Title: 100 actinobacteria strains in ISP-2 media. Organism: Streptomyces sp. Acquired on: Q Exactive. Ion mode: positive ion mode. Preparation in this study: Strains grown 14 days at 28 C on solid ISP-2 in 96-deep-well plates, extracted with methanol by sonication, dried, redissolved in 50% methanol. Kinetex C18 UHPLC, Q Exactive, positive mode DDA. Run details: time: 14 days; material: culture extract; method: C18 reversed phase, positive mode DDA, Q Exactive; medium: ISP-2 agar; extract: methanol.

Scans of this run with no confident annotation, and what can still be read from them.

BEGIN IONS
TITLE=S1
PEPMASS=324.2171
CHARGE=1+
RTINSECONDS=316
324.2175 13 precursor
311.0931 10
310.0905 100
309.0865 12
306.2063 60 C18H28NO3+ loss of H2O
303.1420 12
288.1955 15 C18H26NO2+ loss of 2 H2O
283.1148 7
282.0955 41
281.2301 7
281.0917 6
280.2272 58 C17H30NO2+ loss of CO2
278.2112 13 C17H28NO2+ loss of CH2O2
271.1693 7 C18H23O2+ loss of 2 H2O + NH3
270.1848 11 C18H24NO+ loss of 3 H2O
264.1951 7 C16H26NO2+ loss of C2H4O2
264.0854 24
262.2166 55 C17H28NO+ loss of CH2O3
260.2003 7 C17H26NO+ loss of CH2O2 + H2O
209.0786 6
169.0860 8 C9H13O3+
166.0862 6 C9H12NO2+
161.1325 8 C12H17+
149.0961 6 C10H13O+
147.1169 6 C11H15+
135.1167 8 C10H15+
123.1168 8 C9H15+
123.0803 11 C8H11O+
123.0415 6
121.1011 13 C9H13+
119.0856 7 C9H11+
115.0754 7 C6H11O2+
113.0596 9 C6H9O2+
111.0805 11 C7H11O+
107.0854 8 C8H11+
100.0393 8 C4H6NO2+
END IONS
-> Composition C18H30NO4+; not identified further. (p = 0.98)

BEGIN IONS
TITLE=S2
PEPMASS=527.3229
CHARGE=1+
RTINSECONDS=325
431.2407 2
372.2281 2
365.2129 3
364.2096 22 C18H28N4O4+•
320.2198 3
269.1860 17 C14H25N2O3+
259.1440 5 C15H19N2O2+
243.1214 7
242.1177 100 C15H16NO2+
241.1335 4 C15H17N2O+
156.1019 6 C8H14NO2+
131.1180 58 C6H15N2O+
128.1070 7 C7H14NO+
123.0804 2
113.0347 5 C4H5N2O2+
END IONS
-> Ion formula probably C29H43N4O5+. This ion alone may not settle the call. (p = 0.54)

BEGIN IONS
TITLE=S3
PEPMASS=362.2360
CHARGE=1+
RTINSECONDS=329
326.2150 55 C18H32NO2S+ loss of 2 H2O
308.2043 14 C18H30NOS+ loss of 3 H2O
298.2199 14 C17H32NOS+ loss of CH2O2 + H2O
284.2043 23 C16H30NOS+ loss of C2H6O3
266.1937 14 C16H28NS+ loss of C2H8O4
255.2512 8
255.2320 50 C16H31O2+
254.2479 61 C16H32NO+
252.2322 23 C16H30NO+
250.2167 8 C16H28NO+
238.2248 10
237.2214 97 C16H29O+
236.2374 23 C16H30N+
235.2057 35 C16H27O+
234.2221 14 C16H28N+
226.2533 12 C15H32N+
219.2108 79 C16H27+
217.1951 18 C16H25+
163.1483 19 C12H19+
155.1431 18 C10H19O+
149.1326 27 C11H17+
141.1274 58 C9H17O+
137.1325 26 C10H17+
135.1169 64 C10H15+
133.1012 11 C10H13+
128.1071 17 C7H14NO+
128.0165 17 C5H6NOS+
123.1169 100 C9H15+
121.1012 88 C9H13+
111.1169 10 C8H15+
111.0805 9 C7H11O+
109.1013 35 C8H13+
109.0649 11 C7H9O+
108.0114 91 C2H6NO2S+
107.0855 26 C8H11+
102.0009 13 C3H4NOS+
END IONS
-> Ion formula probably C18H36NO4S+. (p = 0.65)

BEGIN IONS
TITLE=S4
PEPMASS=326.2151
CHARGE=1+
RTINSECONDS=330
326.2151 100 precursor
308.2217 10
308.2042 18 C18H30NOS+ loss of H2O
284.2039 11 C16H30NOS+ loss of C2H2O
283.2381 26
266.1938 7 C16H28NS+ loss of C2H4O2
263.1644 8
252.2321 13 C16H30NO+ loss of C2H2OS
236.2375 12 C16H30N+ loss of C2H2O2S
235.2058 26 C16H27O+ loss of C2H5NOS
234.2217 19 C16H28N+ loss of C2H4O2S
220.2154 8
219.2109 84 C16H27+
217.1955 22 C16H25+
169.0858 7
163.1482 8 C12H19+
161.1284 14
149.1325 16 C11H17+
147.1166 7 C11H15+
141.1274 8 C9H17O+
137.1324 14 C10H17+
137.0960 8 C9H13O+
135.1167 28 C10H15+
133.1015 10 C10H13+
128.0163 15 C5H6NOS+
123.1167 19 C9H15+
123.0806 22 C8H11O+
123.0416 12
121.1013 65 C9H13+
119.0856 8 C9H11+
109.1012 18 C8H13+
109.0648 16 C7H9O+
108.0113 12 C2H6NO2S+
107.0855 23 C8H11+
105.0700 7 C8H9+
101.0597 7 C5H9O2+
END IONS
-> C18H32NO2S+; most likely C18H31NO2S as [M+H]+. No structure assigned. (p = 0.76)

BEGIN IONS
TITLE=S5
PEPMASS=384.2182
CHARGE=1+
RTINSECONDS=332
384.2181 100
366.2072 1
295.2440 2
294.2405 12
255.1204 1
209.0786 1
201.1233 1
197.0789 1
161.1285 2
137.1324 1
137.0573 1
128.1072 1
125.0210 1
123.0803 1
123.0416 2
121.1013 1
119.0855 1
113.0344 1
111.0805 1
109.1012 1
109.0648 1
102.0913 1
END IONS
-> Small ions: 161.1285 C7H17N2O2+, 137.1324 C10H17+, 128.1072 C7H14NO+, 121.1013 C9H13+, 119.0855 C9H11+, 113.0344 C4H5N2O2+, 111.0805 C7H11O+.

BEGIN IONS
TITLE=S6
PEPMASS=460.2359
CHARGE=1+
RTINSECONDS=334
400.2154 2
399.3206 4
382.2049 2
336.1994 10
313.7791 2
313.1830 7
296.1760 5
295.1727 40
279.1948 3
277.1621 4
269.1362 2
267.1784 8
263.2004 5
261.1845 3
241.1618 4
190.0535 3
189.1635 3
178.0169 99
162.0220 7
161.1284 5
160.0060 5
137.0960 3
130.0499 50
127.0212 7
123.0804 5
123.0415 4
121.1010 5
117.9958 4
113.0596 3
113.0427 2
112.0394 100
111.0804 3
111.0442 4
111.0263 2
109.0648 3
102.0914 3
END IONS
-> Small ions: 130.0499 C5H8NO3+, 112.0394 C5H6NO2+. Ranked ion formulas (unconfirmed): C22H38NO7S+ (94% of fragment height).

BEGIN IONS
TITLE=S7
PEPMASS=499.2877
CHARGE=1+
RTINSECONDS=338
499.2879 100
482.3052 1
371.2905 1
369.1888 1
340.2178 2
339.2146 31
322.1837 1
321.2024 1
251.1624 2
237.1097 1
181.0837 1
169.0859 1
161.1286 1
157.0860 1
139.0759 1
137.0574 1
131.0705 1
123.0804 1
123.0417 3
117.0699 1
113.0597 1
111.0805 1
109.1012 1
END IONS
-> No annotation.

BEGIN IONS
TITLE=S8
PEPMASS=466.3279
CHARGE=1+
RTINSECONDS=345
466.3281 100 precursor
448.3181 3 C25H42N3O4+ loss of H2O
438.3332 7 C24H44N3O4+ loss of CO
425.3204 11
424.3172 55 C23H42N3O4+ loss of C2H2O
407.3096 4
406.3065 24 C23H40N3O3+ loss of C2H4O2
402.2058 1
396.3226 1
391.2950 1
389.3014 3
388.2957 10 C23H38N3O2+ loss of C2H6O3
382.2024 3
379.2563 2
307.2096 7
306.2065 54 C18H28NO3+
305.2223 15 C18H29N2O2+
305.1947 1
288.1961 1
278.2119 4 C17H28NO2+
264.1958 6 C16H26NO2+
260.2013 2 C17H26NO+
169.0863 1
162.1319 2
161.1285 30 C7H17N2O2+
157.0859 1
144.1019 7 C7H14NO2+
127.0754 1
125.0596 1
123.0803 4 C8H11O+
115.0754 2 C6H11O2+
113.0598 5 C6H9O2+
111.0805 2 C7H11O+
109.0648 2
102.0914 13 C5H12NO+
101.0597 2
END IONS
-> Ion formula probably C25H44N3O5+. (p = 0.86)

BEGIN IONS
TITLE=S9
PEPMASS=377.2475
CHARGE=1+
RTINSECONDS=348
342.2097 7 C18H32NO3S+ loss of H2O + NH3
340.2308 3
324.1991 13 C18H30NO2S+ loss of 2 H2O + NH3
268.2634 5 C17H34NO+
254.2198 3
253.2162 29 C16H29O2+
252.2311 6 C16H30NO+
251.2368 4 C17H31O+
249.2208 3
236.2091 8
235.2057 100 C16H27O+
234.2209 13 C16H28N+
233.2263 8 C17H29+
233.1899 6 C16H25O+
217.1951 22 C16H25+
202.0896 4
172.0427 4
161.1325 7 C12H17+
158.0635 3
149.1325 6 C11H17+
147.1168 4
137.1325 9 C10H17+
135.1168 14 C10H15+
133.1012 5 C10H13+
127.1116 5 C8H15O+
127.0753 5 C7H11O2+
123.1168 13 C9H15+
123.0805 3
121.1012 18 C9H13+
119.0855 3
111.1169 7 C8H15+
111.0805 3
109.1012 17 C8H13+
109.0648 3
108.0114 9 C2H6NO2S+
107.0855 6 C8H11+
END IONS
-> Ion formula probably C18H37N2O4S+. This ion alone may not settle the call. (p = 0.71)

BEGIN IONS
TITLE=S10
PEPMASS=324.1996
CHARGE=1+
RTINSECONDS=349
324.1996 47 precursor
306.1884 6 C18H28NOS+ loss of H2O
303.1416 7
283.1153 7
282.1896 3
275.2243 4
250.2161 5 C16H28NO+ loss of C2H2OS
235.2252 9
234.2218 100 C16H28N+ loss of C2H2O2S
233.1903 14 C16H25O+ loss of C2H5NOS
232.2062 5 C16H26N+ loss of C2H4O2S
217.1951 6 C16H25+
215.1793 8 C16H23+
212.0735 3
209.0784 5
200.0738 3
179.1066 6 C11H15O2+
170.0633 4
169.0858 5
168.0472 4 C8H10NOS+
158.0634 5 C7H12NOS+
137.0963 3
135.1167 6 C10H15+
131.0702 5
128.0164 8 C5H6NOS+
123.1167 4
123.0805 15 C8H11O+
121.1013 6 C9H13+
113.0596 10 C6H9O2+
111.0805 6 C7H11O+
109.1011 6 C8H13+
109.0649 6 C7H9O+
105.0701 4
105.0337 13 C7H5O+
102.0008 7 C3H4NOS+
101.0597 6 C5H9O2+
END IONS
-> Ion formula probably C18H30NO2S+. (p = 0.65)

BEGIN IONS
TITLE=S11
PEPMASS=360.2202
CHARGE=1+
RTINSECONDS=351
342.2096 3
324.1992 7 C18H30NO2S+ loss of 2 H2O
253.2161 14 C16H29O2+
252.2320 7 C16H30NO+
250.2163 3
236.2090 10
235.2056 100 C16H27O+
234.2216 19 C16H28N+
233.1900 6 C16H25O+
218.1984 2
217.1951 23 C16H25+
209.1899 2
202.0894 4
188.0739 2
170.0633 3
161.1325 6 C12H17+
151.1481 2
149.1324 2
147.1168 4 C11H15+
141.1273 5 C9H17O+
137.1324 4
137.0961 6 C9H13O+
135.1168 8 C10H15+
133.1011 9 C10H13+
128.0164 3
127.1117 9 C8H15O+
127.0753 4
123.1168 17 C9H15+
123.0804 4
121.1011 10 C9H13+
119.0855 5 C9H11+
111.1168 5 C8H15+
109.1012 13 C8H13+
108.0114 3
107.0855 3
102.0008 2
END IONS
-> C18H34NO4S+; most likely C18H33NO4S as [M+H]+. No structure assigned. (p = 0.75)

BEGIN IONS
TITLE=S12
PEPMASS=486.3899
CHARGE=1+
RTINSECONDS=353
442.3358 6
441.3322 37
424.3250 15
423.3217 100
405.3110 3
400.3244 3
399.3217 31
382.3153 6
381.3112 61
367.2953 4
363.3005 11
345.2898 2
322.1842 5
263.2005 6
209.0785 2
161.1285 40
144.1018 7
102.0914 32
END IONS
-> Neutral losses: C2H7N to 441.3322. Ranked ion formulas (unconfirmed): C26H52N3O5+ (74% of fragment height).

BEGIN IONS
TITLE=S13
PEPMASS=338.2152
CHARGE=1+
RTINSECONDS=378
338.2153 39 precursor
320.2049 4
313.8618 4
313.8481 4
297.1306 4
289.2401 4
249.2405 10
249.2207 4
248.2375 100 C17H30N+ loss of C2H2O2S
247.2058 9 C17H27O+ loss of C2H5NOS
246.2213 6 C17H28N+ loss of C2H4O2S
231.2104 6 C17H27+
229.1946 4 C17H25+
212.0749 4 C10H14NO2S+
209.0784 12
201.2532 3
169.0860 4
168.0477 3
158.0634 6 C7H12NOS+
149.1327 5 C11H17+
139.0758 4
137.0962 6 C9H13O+
137.0575 5
128.0165 7 C5H6NOS+
123.1169 5 C9H15+
123.0805 16 C8H11O+
123.0415 7
122.0965 4 C8H12N+
121.1013 5 C9H13+
117.0696 4
115.0756 4
109.1013 7 C8H13+
109.0650 3
105.0699 5 C8H9+
102.0009 7 C3H4NOS+
101.0598 4 C5H9O2+
END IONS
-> Ion formula probably C19H32NO2S+. (p = 0.58)

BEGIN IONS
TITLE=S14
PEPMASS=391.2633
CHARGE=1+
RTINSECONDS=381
356.2257 10 C19H34NO3S+ loss of H2O + NH3
338.2147 16 C19H32NO2S+ loss of 2 H2O + NH3
320.2042 3
268.2354 3
267.2319 29 C17H31O2+
266.2477 7 C17H32NO+
250.2246 14
249.2213 100 C17H29O+
248.2374 17 C17H30N+
247.2057 10 C17H27O+
231.2108 19 C17H27+
229.1951 3
223.2057 2
202.0897 4 C9H16NO2S+
188.0740 3
175.1482 7 C13H19+
161.1324 5 C12H17+
149.1325 5 C11H17+
149.0234 5 C8H5O3+
137.1325 9 C10H17+
137.0963 3
135.1168 7 C10H15+
133.1012 5 C10H13+
127.0754 5 C7H11O2+
123.1168 14 C9H15+
123.0804 4
121.1012 8 C9H13+
119.0857 4 C9H11+
115.0754 3
113.0596 4 C6H9O2+
111.1169 3
111.0805 3
109.1013 9 C8H13+
108.0113 3
107.0856 3
101.0598 3
END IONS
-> Ion formula probably C19H39N2O4S+. This ion alone may not settle the call. (p = 0.64)

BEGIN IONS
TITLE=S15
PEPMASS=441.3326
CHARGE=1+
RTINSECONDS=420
441.3325 47 precursor
400.3257 15
399.3220 100 C22H43N2O4+ loss of C2H2O
382.3149 6
381.3112 42 C22H41N2O3+ loss of C2H4O2
364.3047 4
363.3008 16 C22H39N2O2+ loss of C2H6O3
352.2848 2
345.2908 6 C22H37N2O+ loss of C2H8O4
314.0097 2
313.9873 3
313.9649 3
313.9448 3
313.9265 2
313.9089 2
313.8941 3
311.1465 4
300.2623 3
299.2581 5 C18H35O3+
251.1258 3
237.1098 5
195.0995 2
181.0837 3
162.1320 3
161.1286 91 C7H17N2O2+
144.1021 12 C7H14NO2+
137.0574 9
135.1166 2
123.0805 6 C8H11O+
123.0417 15
121.1012 3
119.1179 7 C5H15N2O+
113.0597 3
109.1012 3
107.0855 2
102.0914 53 C5H12NO+
END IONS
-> Ion formula probably C24H45N2O5+. (p = 0.65)

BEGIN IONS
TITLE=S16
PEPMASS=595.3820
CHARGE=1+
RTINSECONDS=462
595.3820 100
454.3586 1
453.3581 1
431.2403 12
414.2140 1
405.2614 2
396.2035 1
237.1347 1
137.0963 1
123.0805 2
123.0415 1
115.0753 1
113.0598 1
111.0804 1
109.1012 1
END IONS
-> Composition C31H56NaO9+; not identified further. This ion alone may not settle the call.

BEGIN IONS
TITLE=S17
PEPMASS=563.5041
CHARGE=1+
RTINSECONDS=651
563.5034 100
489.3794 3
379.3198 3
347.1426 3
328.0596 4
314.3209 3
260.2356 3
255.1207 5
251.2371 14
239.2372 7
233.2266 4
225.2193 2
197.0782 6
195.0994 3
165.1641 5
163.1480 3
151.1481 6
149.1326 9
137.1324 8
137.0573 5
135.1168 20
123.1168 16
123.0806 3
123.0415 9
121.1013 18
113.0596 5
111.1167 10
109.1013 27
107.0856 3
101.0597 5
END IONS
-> Ranked ion formulas (unconfirmed): C36H67O4+ (80% of fragment height). Assuming C36H67O4+: fragment formulas: 379.3198 C24H43O3+, 251.2371 C17H31O+, 239.2372 C16H31O+, 233.2266 C17H29+, 165.1641 C12H21+, 163.1480 C12H19+, 151.1481 C11H19+, 149.1326 C11H17+, 137.1324 C10H17+, 135.1168 C10H15+, 123.1168 C9H15+, 123.0806 C8H11O+, 121.1013 C9H13+, 113.0596 C6H9O2+, 111.1167 C8H15+, 109.1013 C8H13+, 107.0856 C8H11+, 101.0597 C5H9O2+.
